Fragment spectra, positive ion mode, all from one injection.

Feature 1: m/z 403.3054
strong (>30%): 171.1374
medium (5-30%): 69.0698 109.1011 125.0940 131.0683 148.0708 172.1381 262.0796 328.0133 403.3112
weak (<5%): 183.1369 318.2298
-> Tentatively Triethylene glycol bis(2-ethylhexanoate), CCCCC(CC)C(=O)OCCOCCOCCOC(=O)C(CC)CCCC or a related isomer (C22H42O6, [M+H]+). RT 6.8 min.
Ranked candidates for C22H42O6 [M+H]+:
  0.38 Triethylene glycol bis(2-ethylhexanoate), CCCCC(CC)C(=O)OCCOCCOCCOC(=O)C(CC)CCCC
  0.15 2-[2-[2-(2-ethylhexanoyloxy)ethoxy]ethoxy]ethyl octanoate, CCCCCCCC(=O)OCCOCCOCCOC(=O)C(CC)CCCC
  0.47 not listed

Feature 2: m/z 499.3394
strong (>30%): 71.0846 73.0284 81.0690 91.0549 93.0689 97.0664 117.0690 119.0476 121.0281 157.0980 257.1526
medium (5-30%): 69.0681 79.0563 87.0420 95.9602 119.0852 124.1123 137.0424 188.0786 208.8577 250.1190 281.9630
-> Tentative composition C29H48NaO5+. This spectrum alone may not be enough to confirm it. RT 6.9 min.

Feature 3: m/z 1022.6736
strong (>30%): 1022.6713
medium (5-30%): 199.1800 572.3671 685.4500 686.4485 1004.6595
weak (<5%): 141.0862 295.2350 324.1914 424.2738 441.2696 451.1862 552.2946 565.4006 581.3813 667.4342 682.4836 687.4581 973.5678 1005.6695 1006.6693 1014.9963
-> Assigned ions: 1004.6595 C52H90N7O12+, 687.4581 C39H63N2O8+, 565.4006 C35H53N2O4+, 199.1800 C11H23N2O+. Likely Surfactin B, CC(C)CCCCCCCCC1CC(=O)NC(CCC(=O)O)C(=O)NC(CC(C)C)C(=O)NC(CC(C)C)C(=O)NC(C(C)C)C(=O)NC(CC(=O)O)C(=O)NC(CC(C)C)C(=O)NC(CC(C)C)C(=O)O1 or a close isomer (C52H91N7O13, [M+H]+). Likely class: Peptidomimetics. RT 7.1 min.
Ranked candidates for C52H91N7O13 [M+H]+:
  0.07 Surfactin, CCCCCCCCCCCC1CC(=O)NC(CCC(=O)O)C(=O)NC(CC(C)C)C(=O)NC(CC(C)C)C(=O)NC(C(C)C)C(=O)NC(CC(=O)O)C(=O)NC(CC(C)C)C(=O)NC(CC(C)C)C(=O)O1
  0.06 Surfactin B, CC(C)CCCCCCCCC1CC(=O)NC(CCC(=O)O)C(=O)NC(CC(C)C)C(=O)NC(CC(C)C)C(=O)NC(C(C)C)C(=O)NC(CC(=O)O)C(=O)NC(CC(C)C)C(=O)NC(CC(C)C)C(=O)O1
  0.87 not listed

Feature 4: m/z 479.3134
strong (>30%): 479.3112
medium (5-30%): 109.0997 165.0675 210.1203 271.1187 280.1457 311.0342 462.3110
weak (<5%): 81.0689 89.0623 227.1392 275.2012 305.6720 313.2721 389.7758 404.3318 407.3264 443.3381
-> Tentative composition C29H44NaO4+. This ion alone may not settle the call. RT 7.2 min.

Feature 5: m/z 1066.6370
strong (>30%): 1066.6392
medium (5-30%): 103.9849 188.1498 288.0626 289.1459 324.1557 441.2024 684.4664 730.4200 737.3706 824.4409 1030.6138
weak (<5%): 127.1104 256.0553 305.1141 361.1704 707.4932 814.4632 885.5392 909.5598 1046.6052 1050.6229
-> Neutral losses: 2 H2O to 1030.6138. RT 7.2 min.

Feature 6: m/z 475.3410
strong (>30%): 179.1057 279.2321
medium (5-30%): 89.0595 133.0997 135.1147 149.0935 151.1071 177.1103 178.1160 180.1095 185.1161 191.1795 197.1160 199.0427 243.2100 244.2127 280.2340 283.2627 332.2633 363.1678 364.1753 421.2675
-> Peaks explained: 283.2627 C18H35O2+, 279.2321 C18H31O2+, 179.1057 C11H15O2+. Tentative composition C29H47O5+. RT 7.2 min.
Ranked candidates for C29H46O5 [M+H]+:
  0.15 CCC(C)C=CC(C)C1CCC(C2=CC(O)C3CC(O)CCC3(C)C2=O)C1(C)CCOC(C)=O
  0.85 not listed

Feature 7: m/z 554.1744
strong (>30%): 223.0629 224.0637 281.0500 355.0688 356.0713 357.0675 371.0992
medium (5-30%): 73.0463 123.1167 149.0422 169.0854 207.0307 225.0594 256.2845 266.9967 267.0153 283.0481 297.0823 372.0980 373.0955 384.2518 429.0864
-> Fragments with one fitting formula: 123.1167 C9H15+. RT 7.4 min.

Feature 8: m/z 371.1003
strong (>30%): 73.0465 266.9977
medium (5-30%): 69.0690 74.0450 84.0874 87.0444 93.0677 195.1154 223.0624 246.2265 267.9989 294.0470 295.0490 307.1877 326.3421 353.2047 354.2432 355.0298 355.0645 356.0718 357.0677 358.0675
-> Fragments with one fitting formula: 87.0444 C4H7O2+, 69.0690 C5H9+. RT 7.4 min.

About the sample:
Organism: Tunicata
Instrument: 6545 Q-TOF LC/MS
Preparation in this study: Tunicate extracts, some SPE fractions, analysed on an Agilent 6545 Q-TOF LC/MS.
Material: tunicate
Method: Agilent 6545 Q-TOF LC/MS
Dataset: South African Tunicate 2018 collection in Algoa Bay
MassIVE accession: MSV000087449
